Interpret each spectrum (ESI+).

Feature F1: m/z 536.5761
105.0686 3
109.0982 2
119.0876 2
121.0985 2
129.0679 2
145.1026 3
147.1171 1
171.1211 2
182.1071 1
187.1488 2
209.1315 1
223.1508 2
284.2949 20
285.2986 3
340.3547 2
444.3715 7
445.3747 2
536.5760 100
C36H74NO+; most likely C36H73NO as [M+H]+. No structure assigned. tR 12.3 min.

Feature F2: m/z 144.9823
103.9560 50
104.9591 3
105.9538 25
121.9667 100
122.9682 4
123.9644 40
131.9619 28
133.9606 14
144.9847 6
Likely inorganic or metal-containing ion. Confidence 0.80. tR 12.2 min.

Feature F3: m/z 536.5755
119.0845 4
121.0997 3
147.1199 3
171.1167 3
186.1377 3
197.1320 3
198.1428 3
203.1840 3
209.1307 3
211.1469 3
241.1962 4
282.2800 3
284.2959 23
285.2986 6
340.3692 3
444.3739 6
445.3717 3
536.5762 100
Tentative composition C36H74NO+. tR 11.7 min.

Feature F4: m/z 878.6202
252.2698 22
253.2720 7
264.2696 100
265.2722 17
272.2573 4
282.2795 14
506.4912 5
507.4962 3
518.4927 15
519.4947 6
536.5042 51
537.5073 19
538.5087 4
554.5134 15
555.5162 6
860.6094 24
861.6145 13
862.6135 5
A weak lead: Hex2Cer 34:1;O3, C46H87NO14, [M+H]+. Confidence 0.89. tR 11.4 min.
Annotated peaks: 252.2698 C17H34N+; 264.2696 C18H34N+; 272.2573 C16H34NO2+; 282.2795 C18H36NO+; 506.4912 C33H64NO2+; 518.4927 C34H64NO2+; 536.5042 C34H66NO3+; 554.5134 C34H68NO4+; 860.6094 C46H86NO13+ loss of H2O; 861.6145 C46H87NO13+•

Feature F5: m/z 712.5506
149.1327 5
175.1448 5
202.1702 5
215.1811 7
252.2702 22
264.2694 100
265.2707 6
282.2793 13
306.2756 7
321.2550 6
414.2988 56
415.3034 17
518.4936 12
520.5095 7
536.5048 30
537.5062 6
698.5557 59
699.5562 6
Tentative composition C44H74NO6+. Confidence 0.69. tR 11.9 min.
Annotated peaks: 149.1327 C11H17+; 252.2702 C17H34N+; 264.2694 C18H34N+; 282.2793 C18H36NO+; 414.2988 C26H40NO3+; 518.4936 C34H64NO2+; 520.5095 C34H66NO2+; 536.5048 C34H66NO3+
Chance of each structure for C44H73NO6 [M+H]+: 0.40 CCCCCC=CCC=CCCCCCCCC(=O)OC1CCC2(C)C(CCC3C2CC(O)C2(C)C(C(C)CCC(=O)NCC(=O)O)CCC32)C1; 0.60 not listed

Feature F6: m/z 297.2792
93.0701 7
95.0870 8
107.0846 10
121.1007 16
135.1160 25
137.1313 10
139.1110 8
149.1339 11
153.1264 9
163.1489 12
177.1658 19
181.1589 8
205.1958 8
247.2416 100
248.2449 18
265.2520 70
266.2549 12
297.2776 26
Probably FA 18:1 methyl ester, C19H36O2, as [M+H]+. Confidence 0.79. tR 11.5 min.
Annotated peaks: 93.0701 C7H9+; 107.0846 C8H11+; 121.1007 C9H13+; 135.1160 C10H15+; 139.1110 C9H15O+; 163.1489 C12H19+; 181.1589 C12H21O+; 247.2416 C18H31+ loss of CH6O2; 265.2520 C18H33O+ loss of CH4O; 297.2776 C19H37O2+ (precursor)

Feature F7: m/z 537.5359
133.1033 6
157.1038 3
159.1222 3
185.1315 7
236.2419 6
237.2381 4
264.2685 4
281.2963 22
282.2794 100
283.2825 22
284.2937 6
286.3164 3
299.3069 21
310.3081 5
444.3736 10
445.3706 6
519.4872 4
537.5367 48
Tentative composition C34H69N2O2+. This spectrum alone may not be enough to confirm it. Confidence 0.79. tR 12.7 min.
Annotated peaks: 264.2685 C18H34N+; 281.2963 C18H37N2+; 282.2794 C18H36NO+; 284.2937 C18H38NO+; 299.3069 C18H39N2O+; 537.5367 C34H69N2O2+ (precursor)
Chance of each structure for C34H68N2O2 [M+H]+: 0.48 N-[2-(hexadecanoylamino)ethyl]hexadecanamide, CCCCCCCCCCCCCCCC(=O)NCCNC(=O)CCCCCCCCCCCCCCC; 0.52 not listed

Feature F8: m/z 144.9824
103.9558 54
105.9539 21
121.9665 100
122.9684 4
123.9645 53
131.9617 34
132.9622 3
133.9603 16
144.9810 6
Likely inorganic or metal-containing ion. Confidence 0.80. tR 11.7 min.

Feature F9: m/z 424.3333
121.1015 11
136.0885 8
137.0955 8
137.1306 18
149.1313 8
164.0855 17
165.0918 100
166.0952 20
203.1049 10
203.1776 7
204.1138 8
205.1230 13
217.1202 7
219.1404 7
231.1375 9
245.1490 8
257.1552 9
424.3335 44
By mass alone: 165.0918 C10H13O2+, 121.1015 C9H13+. tR 11.6 min.

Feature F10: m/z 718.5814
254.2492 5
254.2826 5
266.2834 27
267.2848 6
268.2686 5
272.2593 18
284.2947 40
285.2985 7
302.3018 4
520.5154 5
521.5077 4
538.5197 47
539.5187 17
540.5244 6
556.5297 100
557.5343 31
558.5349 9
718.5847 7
A weak lead: HexCer 34:0;O3, C40H79NO9, [M+H]+. Confidence 0.57. tR 12.3 min.
Annotated peaks: 254.2492 C16H32NO+; 266.2834 C18H36N+; 272.2593 C16H34NO2+; 284.2947 C18H38NO+; 538.5197 C34H68NO3+; 539.5187 C38H67O+; 556.5297 C34H70NO4+; 718.5847 C40H80NO9+ (precursor)

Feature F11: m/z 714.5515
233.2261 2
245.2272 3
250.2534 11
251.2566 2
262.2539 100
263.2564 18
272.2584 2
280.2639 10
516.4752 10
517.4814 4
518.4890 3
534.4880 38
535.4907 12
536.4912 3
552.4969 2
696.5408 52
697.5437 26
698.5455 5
A weak lead: HexCer 34:2;O3, C40H75NO9, [M+H]+. Confidence 0.61. tR 11.5 min.
Annotated peaks: 250.2534 C17H32N+; 262.2539 C18H32N+; 280.2639 C18H34NO+; 534.4880 C34H64NO3+; 696.5408 C40H74NO8+ loss of H2O

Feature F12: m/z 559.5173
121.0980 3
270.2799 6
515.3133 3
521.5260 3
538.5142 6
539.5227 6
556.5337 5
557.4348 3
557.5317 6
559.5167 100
Ion formula C34H68N2NaO2+; adduct and structure open. Another ion of the same compound would help confirm this. tR 12.7 min.

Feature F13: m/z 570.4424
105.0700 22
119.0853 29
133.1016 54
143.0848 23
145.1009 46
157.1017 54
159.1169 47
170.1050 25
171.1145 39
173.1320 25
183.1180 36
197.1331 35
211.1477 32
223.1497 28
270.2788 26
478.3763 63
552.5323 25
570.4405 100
By mass alone: 173.1320 C13H17+, 159.1169 C12H15+, 157.1017 C12H13+, 145.1009 C11H13+, 143.0848 C11H11+, 133.1016 C10H13+, 119.0853 C9H11+, 105.0700 C8H9+. tR 11.7 min.

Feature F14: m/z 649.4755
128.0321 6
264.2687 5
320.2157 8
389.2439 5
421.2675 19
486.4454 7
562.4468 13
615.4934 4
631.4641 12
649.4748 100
C35H66N2NaO7+; most likely C35H66N2O7 as [M+Na]+. No structure assigned. This scan alone may not settle the call. Confidence 0.86. tR 12.1 min.
Annotated peaks: 128.0321 C3H7NNaO3+; 264.2687 C18H34N+; 421.2675 C21H38N2NaO5+; 486.4454 C33H58O2+•; 631.4641 C35H64N2NaO6+ loss of H2O; 649.4748 C35H66N2NaO7+ (precursor)
Chance of each structure for C35H66N2O7 [M+Na]+: 0.07 CCCCCCCCCCCCCCC(=O)OC(CCCCCCC)CCCCCCC(=O)NCC(=O)NC(CO)C(=O)O; 0.06 CC(C)CCCCCCCCCCCC(=O)OC(CCCCCCCCCC(C)C)CC(=O)NCC(=O)NC(CO)C(=O)O (in silico); 0.05 NAGlySer 14:0/16:0, CCCCCCCCCCCCCC(=O)OC(CCCCCCCC)CCCCCCC(=O)NCC(=O)NC(CO)C(=O)O; 0.04 CC(C)CCCCCCCCCCC(=O)OC(CCCCCCCCCCC(C)C)CC(=O)NCC(=O)NC(CO)C(=O)O (in silico); 0.78 not listed

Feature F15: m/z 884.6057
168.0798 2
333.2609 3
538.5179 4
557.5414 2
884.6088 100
C46H87NNaO13+; most likely C46H87NO13 as [M+Na]+. No structure assigned. This scan alone may not settle the call. Confidence 0.74. tR 11.6 min.
Annotated peaks: 538.5179 C34H68NO3+; 884.6088 C46H87NNaO13+ (precursor)

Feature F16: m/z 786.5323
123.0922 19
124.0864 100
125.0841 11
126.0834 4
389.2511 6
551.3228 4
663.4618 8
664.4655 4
By mass alone: 124.0864 C6H10N3+, 123.0922 C7H11N2+. tR 12.4 min.

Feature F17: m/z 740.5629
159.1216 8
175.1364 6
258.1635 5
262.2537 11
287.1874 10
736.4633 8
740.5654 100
Tentative composition C42H78NO9+. This scan alone may not settle the call. Confidence 0.73. tR 12.2 min.
Annotated peaks: 175.1364 C12H17N+•; 262.2537 C18H32N+; 287.1874 C18H25NO2+•; 740.5654 C42H78NO9+ (precursor)

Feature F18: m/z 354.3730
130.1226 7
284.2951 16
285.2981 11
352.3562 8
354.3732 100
Likely amylamine-C18:0, CCCCCCCCCCCCCCCCCC(=O)NCCCCC or a close isomer (C23H47NO, [M+H]+). Confidence 0.82. tR 11.7 min.
Annotated peaks: 130.1226 C7H16NO+; 284.2951 C18H38NO+ loss of C5H10; 354.3732 C23H48NO+ (precursor)
Chance of each structure for C23H47NO [M+H]+: 0.30 N-(3-methylbutyl)octadecanamide, CCCCCCCCCCCCCCCCCC(=O)NCCC(C)C; 0.22 amylamine-C18:0, CCCCCCCCCCCCCCCCCC(=O)NCCCCC; 0.14 N-hexadecylheptanamide, CCCCCCCCCCCCCCCCNC(=O)CCCCCC; 0.34 not listed

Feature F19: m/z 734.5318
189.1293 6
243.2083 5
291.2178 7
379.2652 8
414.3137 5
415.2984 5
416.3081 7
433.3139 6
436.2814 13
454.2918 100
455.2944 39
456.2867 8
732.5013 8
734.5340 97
[M+Na]+ of C44H73NO6; a weak lead is CCCCCC=CCC=CCCCCCCCC(=O)OC1CCC2(C)C(CCC3C2CC(O)C2(C)C(C(C)CCC(=O)NCC(=O)O)CCC32)C1 or something close to it. Confidence 0.66. tR 11.9 min.
Annotated peaks: 291.2178 C15H31O5+; 379.2652 C26H35O2+; 414.3137 C28H41NNa+; 415.2984 C28H40NaO+; 436.2814 C26H39NNaO3+; 454.2918 C26H41NNaO4+; 734.5340 C44H73NNaO6+ (precursor)
Chance of each structure for C44H73NO6 [M+Na]+: 0.66 CCCCCC=CCC=CCCCCCCCC(=O)OC1CCC2(C)C(CCC3C2CC(O)C2(C)C(C(C)CCC(=O)NCC(=O)O)CCC32)C1; 0.04 CCCCCC=CCC=CCCCCCCCC(=O)OC1CC2C(CCC3CC(O)CCC32C)C2CCC(C(C)CCC(=O)NCC(=O)O)C12C (in silico); 0.30 not listed

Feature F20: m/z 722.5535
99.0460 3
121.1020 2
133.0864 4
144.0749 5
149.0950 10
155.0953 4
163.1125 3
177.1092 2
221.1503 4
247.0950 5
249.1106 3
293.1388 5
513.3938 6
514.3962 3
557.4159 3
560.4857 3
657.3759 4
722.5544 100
Tentative composition C40H77NNaO8+. Another ion of the same compound would help confirm this. tR 12.2 min.

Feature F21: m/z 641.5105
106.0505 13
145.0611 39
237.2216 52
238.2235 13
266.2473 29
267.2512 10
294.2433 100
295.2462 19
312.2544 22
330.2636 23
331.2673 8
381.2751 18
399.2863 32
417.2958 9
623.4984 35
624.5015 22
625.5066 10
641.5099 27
C36H69N2O7+; most likely C36H68N2O7 as [M+H]+. No structure assigned. Confidence 1.00. tR 12.5 min.
Annotated peaks: 106.0505 C3H8NO3+; 145.0611 C5H9N2O3+; 237.2216 C16H29O+; 266.2473 C17H32NO+; 294.2433 C18H32NO2+; 312.2544 C18H34NO3+; 330.2636 C18H36NO4+; 381.2751 C21H37N2O4+; 399.2863 C21H39N2O5+; 417.2958 C21H41N2O6+; 623.4984 C36H67N2O6+ loss of H2O; 641.5099 C36H69N2O7+ (precursor)
Chance of each structure for C36H68N2O7 [M+H]+: 0.14 Topostin D (D640), CCCCCCCCCCCCCC(CC(=O)NCC(=O)NC(CO)C(=O)O)OC(=O)CCCCCCCCCCCC(C)C; 0.14 CC(C)CCCCCCCCCCCC(=O)OC(CCCCCCCCCCC(C)C)CC(=O)NCC(=O)NC(CO)C(=O)O; 0.04 NAGlySer 15:0/16:0, CCCCCCCCCCCCCCC(=O)OC(CCCCCCCC)CCCCCCC(=O)NCC(=O)NC(CO)C(=O)O; 0.68 not listed

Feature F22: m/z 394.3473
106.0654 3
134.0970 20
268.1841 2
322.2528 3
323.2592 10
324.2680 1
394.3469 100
[M+H]+ of C28H43N; best candidate, uncertain: DODPA, CC(C)(C)CC(C)(C)c1ccc(Nc2ccc(C(C)(C)CC(C)(C)C)cc2)cc1. Class: Benzene and substituted derivatives. Confidence 0.69. tR 12.1 min.
Annotated peaks: 106.0654 C7H8N+; 134.0970 C9H12N+; 322.2528 C23H32N+ loss of C5H12; 323.2592 C23H33N+•; 324.2680 C23H34N+ loss of C5H10; 394.3469 C28H44N+ (precursor)
Chance of each structure for C28H43N [M+H]+: 0.69 DODPA, CC(C)(C)CC(C)(C)c1ccc(Nc2ccc(C(C)(C)CC(C)(C)C)cc2)cc1; 0.12 CCCCCC(C)(C)c1ccc(Nc2ccc(C(C)(C)CCCCC)cc2)cc1; 0.04 CCC(C)(C)C(C)(C)c1ccc(Nc2ccc(C(C)(C)C(C)(C)CC)cc2)cc1; 0.15 not listed

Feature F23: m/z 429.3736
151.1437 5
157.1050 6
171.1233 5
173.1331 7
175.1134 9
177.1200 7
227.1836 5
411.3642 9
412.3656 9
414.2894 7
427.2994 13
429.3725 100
Tentative composition C29H49O2+. tR 11.4 min.

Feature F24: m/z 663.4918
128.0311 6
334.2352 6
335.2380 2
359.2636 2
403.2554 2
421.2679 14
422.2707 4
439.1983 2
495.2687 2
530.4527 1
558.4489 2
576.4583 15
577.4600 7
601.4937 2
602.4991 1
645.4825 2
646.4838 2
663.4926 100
[M+Na]+ of C36H68N2O7; a weak lead is Topostin D (D640), CCCCCCCCCCCCCC(CC(=O)NCC(=O)NC(CO)C(=O)O)OC(=O)CCCCCCCCCCCC(C)C or something close to it. Confidence 0.52. tR 12.5 min.
Annotated peaks: 128.0311 C3H7NNaO3+; 334.2352 C18H33NNaO3+; 403.2554 C21H36N2NaO4+; 421.2679 C21H38N2NaO5+; 530.4527 C32H61NNaO3+; 576.4583 C33H63NNaO5+ loss of C3H5NO2; 601.4937 C35H66N2NaO4+ loss of CH2O3; 645.4825 C36H66N2NaO6+ loss of H2O; 663.4926 C36H68N2NaO7+ (precursor)
Chance of each structure for C36H68N2O7 [M+Na]+: 0.30 CC(C)CCCCCCCCCCCC(=O)OC(CCCCCCCCCCC(C)C)CC(=O)NCC(=O)NC(CO)C(=O)O; 0.11 Topostin D (D640), CCCCCCCCCCCCCC(CC(=O)NCC(=O)NC(CO)C(=O)O)OC(=O)CCCCCCCCCCCC(C)C; 0.04 NAGlySer 15:0/16:0, CCCCCCCCCCCCCCC(=O)OC(CCCCCCCC)CCCCCCC(=O)NCC(=O)NC(CO)C(=O)O; 0.03 CC(C)CCCCCCCCCCCC(CC(=O)NCC(=O)NC(CO)C(=O)O)OC(=O)CCCCCCCCCCC(C)C (in silico); 0.52 not listed

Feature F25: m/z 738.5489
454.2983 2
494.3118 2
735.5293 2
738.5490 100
Tentative composition C40H77NNaO9+. This scan alone may not settle the call. tR 11.9 min.

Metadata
Organism: Homo sapiens
MS platform: maXis
Study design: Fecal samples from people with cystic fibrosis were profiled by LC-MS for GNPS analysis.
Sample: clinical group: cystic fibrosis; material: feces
Data set: CF Fecal study
